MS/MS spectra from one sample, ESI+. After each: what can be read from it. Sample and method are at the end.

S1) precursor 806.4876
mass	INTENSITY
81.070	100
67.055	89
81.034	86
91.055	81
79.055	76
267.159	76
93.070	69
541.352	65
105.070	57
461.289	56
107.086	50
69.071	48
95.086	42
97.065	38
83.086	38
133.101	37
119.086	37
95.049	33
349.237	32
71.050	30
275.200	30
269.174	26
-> Fragments with one fitting formula: 107.086 C8H11+, 105.070 C8H9+, 95.086 C7H11+, 93.070 C7H9+, 91.055 C7H7+, 81.070 C6H9+, 81.034 C5H5O+, 79.055 C6H7+. CE 27.5.

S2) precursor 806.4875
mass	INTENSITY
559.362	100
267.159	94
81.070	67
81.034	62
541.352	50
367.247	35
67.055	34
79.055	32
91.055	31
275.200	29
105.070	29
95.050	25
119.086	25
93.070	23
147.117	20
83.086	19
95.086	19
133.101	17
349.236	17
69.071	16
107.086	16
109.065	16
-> Fragments with one fitting formula: 119.086 C9H11+, 105.070 C8H9+, 95.050 C6H7O+, 93.070 C7H9+, 91.055 C7H7+, 81.070 C6H9+, 81.034 C5H5O+, 79.055 C6H7+. CE 27.5.

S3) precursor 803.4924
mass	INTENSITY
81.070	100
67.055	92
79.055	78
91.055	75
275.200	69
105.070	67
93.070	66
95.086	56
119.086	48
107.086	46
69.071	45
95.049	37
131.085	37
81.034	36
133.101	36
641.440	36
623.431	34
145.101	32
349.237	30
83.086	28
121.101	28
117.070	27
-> Neutral losses: C6H10O5 to 641.440, C6H12O6 to 623.431. Fragments with one fitting formula: 119.086 C9H11+, 107.086 C8H11+, 105.070 C8H9+, 95.086 C7H11+, 93.070 C7H9+, 91.055 C7H7+, 81.070 C6H9+, 79.055 C6H7+. CE 27.5.

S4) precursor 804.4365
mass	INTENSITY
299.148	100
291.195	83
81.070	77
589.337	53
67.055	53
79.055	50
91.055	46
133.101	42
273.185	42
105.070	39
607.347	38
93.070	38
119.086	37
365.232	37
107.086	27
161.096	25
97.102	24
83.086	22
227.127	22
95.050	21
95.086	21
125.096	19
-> Fragments with one fitting formula: 133.101 C10H13+, 119.086 C9H11+, 107.086 C8H11+, 105.070 C8H9+, 93.070 C7H9+, 91.055 C7H7+, 81.070 C6H9+, 79.055 C6H7+. CE 27.5.

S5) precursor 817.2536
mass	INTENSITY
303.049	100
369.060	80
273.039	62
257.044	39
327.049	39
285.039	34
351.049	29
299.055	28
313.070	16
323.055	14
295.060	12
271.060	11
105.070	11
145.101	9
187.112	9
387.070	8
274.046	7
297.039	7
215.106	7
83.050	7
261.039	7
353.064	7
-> Fragments with one fitting formula: 145.101 C11H13+, 105.070 C8H9+, 83.050 C5H7O+. CE 27.5.

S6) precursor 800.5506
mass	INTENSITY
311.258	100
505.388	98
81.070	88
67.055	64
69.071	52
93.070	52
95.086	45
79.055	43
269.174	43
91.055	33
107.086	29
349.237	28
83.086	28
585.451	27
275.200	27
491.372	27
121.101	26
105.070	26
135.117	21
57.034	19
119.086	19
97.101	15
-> Fragments with one fitting formula: 121.101 C9H13+, 107.086 C8H11+, 95.086 C7H11+, 93.070 C7H9+, 91.055 C7H7+, 83.086 C6H11+, 81.070 C6H9+, 79.055 C6H7+. CE 27.5.

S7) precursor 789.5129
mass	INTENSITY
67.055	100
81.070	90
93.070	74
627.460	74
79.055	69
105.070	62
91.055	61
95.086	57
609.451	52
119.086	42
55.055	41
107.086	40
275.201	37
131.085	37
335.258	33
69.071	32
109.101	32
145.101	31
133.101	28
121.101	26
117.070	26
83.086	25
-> Neutral losses: C6H10O5 to 627.460, C6H12O6 to 609.451. Fragments with one fitting formula: 119.086 C9H11+, 107.086 C8H11+, 105.070 C8H9+, 95.086 C7H11+, 93.070 C7H9+, 91.055 C7H7+, 81.070 C6H9+, 79.055 C6H7+. CE 27.5.

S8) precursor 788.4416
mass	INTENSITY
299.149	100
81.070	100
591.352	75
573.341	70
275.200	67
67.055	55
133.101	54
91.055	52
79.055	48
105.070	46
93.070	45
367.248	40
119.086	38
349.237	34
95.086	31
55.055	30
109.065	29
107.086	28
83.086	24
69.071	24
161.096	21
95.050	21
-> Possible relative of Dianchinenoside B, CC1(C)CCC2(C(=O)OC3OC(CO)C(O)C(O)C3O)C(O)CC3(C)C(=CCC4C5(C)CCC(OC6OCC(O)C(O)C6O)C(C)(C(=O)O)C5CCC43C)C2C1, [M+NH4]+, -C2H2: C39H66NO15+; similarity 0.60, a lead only. Fragments with one fitting formula: 133.101 C10H13+, 119.086 C9H11+, 105.070 C8H9+, 95.086 C7H11+, 93.070 C7H9+, 91.055 C7H7+, 81.070 C6H9+, 79.055 C6H7+. CE 27.5.

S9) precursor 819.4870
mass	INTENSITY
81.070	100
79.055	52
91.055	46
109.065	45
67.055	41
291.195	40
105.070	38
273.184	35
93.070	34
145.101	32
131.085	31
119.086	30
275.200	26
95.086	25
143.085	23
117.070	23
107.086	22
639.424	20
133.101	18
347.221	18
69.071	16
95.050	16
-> Neutral losses: C6H12O6 to 639.424. Fragments with one fitting formula: 145.101 C11H13+, 131.085 C10H11+, 109.065 C7H9O+, 105.070 C8H9+, 93.070 C7H9+, 91.055 C7H7+, 81.070 C6H9+, 79.055 C6H7+. CE 27.5.

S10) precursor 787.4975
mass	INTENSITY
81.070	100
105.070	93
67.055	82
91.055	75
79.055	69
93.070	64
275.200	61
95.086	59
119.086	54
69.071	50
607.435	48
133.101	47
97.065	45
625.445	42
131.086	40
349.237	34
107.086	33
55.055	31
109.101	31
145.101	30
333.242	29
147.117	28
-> Neutral losses: C6H10O5 to 625.445, C6H12O6 to 607.435. Fragments with one fitting formula: 133.101 C10H13+, 119.086 C9H11+, 105.070 C8H9+, 95.086 C7H11+, 93.070 C7H9+, 91.055 C7H7+, 81.070 C6H9+, 79.055 C6H7+. CE 27.5.

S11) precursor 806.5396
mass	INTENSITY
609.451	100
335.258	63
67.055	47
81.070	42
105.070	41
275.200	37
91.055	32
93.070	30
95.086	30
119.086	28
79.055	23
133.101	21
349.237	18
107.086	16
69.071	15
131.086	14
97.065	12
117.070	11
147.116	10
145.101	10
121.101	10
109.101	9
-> Fragments with one fitting formula: 133.101 C10H13+, 119.086 C9H11+, 105.070 C8H9+, 95.086 C7H11+, 93.070 C7H9+, 91.055 C7H7+, 81.070 C6H9+, 79.055 C6H7+. CE 27.5.

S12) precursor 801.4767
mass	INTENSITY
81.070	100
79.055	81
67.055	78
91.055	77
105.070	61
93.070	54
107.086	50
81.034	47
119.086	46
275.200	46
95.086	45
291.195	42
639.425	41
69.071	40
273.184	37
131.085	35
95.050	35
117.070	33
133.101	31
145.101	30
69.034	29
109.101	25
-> Neutral losses: C6H10O5 to 639.425. Fragments with one fitting formula: 119.086 C9H11+, 107.086 C8H11+, 105.070 C8H9+, 93.070 C7H9+, 91.055 C7H7+, 81.070 C6H9+, 81.034 C5H5O+, 79.055 C6H7+. CE 27.5.

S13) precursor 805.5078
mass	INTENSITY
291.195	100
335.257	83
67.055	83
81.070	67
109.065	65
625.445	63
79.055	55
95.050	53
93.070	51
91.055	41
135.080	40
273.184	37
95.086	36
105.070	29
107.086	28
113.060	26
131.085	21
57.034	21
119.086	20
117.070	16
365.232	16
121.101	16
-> Best ion formula, uncertain: C45H73O12+. CE 27.5.

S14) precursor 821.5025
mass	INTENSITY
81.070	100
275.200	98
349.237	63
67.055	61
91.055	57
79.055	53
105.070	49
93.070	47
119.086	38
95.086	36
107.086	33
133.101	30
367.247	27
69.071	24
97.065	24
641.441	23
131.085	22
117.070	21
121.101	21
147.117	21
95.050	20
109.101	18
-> Neutral losses: C6H12O6 to 641.441. Fragments with one fitting formula: 119.086 C9H11+, 107.086 C8H11+, 105.070 C8H9+, 95.086 C7H11+, 93.070 C7H9+, 91.055 C7H7+, 81.070 C6H9+, 79.055 C6H7+. CE 27.5.

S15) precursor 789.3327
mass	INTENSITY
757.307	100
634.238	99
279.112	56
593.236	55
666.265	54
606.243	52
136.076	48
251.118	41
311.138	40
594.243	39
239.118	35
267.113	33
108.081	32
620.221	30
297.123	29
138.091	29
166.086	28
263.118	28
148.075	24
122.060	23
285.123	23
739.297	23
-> C41H49N4O12+; most likely C41H48N4O12 as [M+H]+. No structure assigned. CE 27.5.

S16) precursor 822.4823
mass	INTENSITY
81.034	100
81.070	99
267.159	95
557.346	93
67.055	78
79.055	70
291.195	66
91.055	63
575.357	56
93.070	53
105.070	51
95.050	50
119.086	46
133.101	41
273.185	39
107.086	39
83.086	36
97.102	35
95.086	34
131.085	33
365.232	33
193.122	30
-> Fragments with one fitting formula: 119.086 C9H11+, 105.070 C8H9+, 95.050 C6H7O+, 93.070 C7H9+, 91.055 C7H7+, 81.070 C6H9+, 81.034 C5H5O+, 79.055 C6H7+. CE 27.5.

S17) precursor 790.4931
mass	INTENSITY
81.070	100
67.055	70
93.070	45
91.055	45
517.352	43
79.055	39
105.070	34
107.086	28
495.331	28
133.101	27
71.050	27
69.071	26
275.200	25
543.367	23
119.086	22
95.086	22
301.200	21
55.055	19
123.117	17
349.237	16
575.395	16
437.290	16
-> Fragments with one fitting formula: 133.101 C10H13+, 119.086 C9H11+, 107.086 C8H11+, 105.070 C8H9+, 93.070 C7H9+, 91.055 C7H7+, 81.070 C6H9+, 79.055 C6H7+. CE 27.5.

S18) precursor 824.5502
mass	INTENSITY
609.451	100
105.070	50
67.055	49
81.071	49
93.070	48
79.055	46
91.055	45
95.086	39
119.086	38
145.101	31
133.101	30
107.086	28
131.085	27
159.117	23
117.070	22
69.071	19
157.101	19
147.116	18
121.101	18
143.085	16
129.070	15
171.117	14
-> Best ion formula, uncertain: C45H78NO12+. CE 27.5.

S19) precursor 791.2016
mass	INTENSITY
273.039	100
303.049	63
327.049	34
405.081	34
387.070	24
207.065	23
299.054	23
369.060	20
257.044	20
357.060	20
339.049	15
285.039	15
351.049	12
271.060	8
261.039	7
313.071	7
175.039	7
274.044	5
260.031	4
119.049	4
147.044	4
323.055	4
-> Best ion formula, uncertain: C36H39O20+. CE 27.5.
Chance of each structure for C36H38O20 [M+H]+: 11% Heteronoside, COc1cc(C(=O)OC2C(O)C(C)OC(OCC3OC(Oc4c(-c5ccc(O)c(O)c5)oc5cc(O)cc(O)c5c4=O)C(O)C(O)C3O)C2O)cc(OC)c1O | 89% none of these

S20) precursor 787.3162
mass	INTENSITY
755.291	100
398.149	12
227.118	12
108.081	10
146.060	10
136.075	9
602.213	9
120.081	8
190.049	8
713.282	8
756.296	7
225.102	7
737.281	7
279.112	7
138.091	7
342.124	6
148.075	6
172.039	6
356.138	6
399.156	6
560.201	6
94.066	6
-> Neutral losses: CH4O to 755.291. Fragments with one fitting formula: 148.075 C9H10NO+, 138.091 C8H12NO+, 136.075 C8H10NO+, 120.081 C8H10N+, 108.081 C7H10N+, 94.066 C6H8N+. CE 27.5.

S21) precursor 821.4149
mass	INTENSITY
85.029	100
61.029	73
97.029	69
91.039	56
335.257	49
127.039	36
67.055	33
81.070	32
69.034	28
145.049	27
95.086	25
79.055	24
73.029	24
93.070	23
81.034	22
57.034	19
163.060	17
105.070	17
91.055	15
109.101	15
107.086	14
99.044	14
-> Best ion formula, uncertain: C39H65O18+. CE 27.5.

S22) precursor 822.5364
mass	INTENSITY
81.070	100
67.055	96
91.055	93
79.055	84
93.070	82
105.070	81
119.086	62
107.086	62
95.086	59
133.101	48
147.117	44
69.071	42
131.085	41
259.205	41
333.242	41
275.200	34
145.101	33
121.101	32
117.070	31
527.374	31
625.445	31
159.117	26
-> Fragments with one fitting formula: 133.101 C10H13+, 119.086 C9H11+, 107.086 C8H11+, 105.070 C8H9+, 95.086 C7H11+, 93.070 C7H9+, 91.055 C7H7+, 81.070 C6H9+. CE 27.5.

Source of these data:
Species named by the depositors: Bombax ceiba
MS platform: Q Exactive
Title: Reference metabolome of Bombax ceiba, several tissues, redundant spectra removed
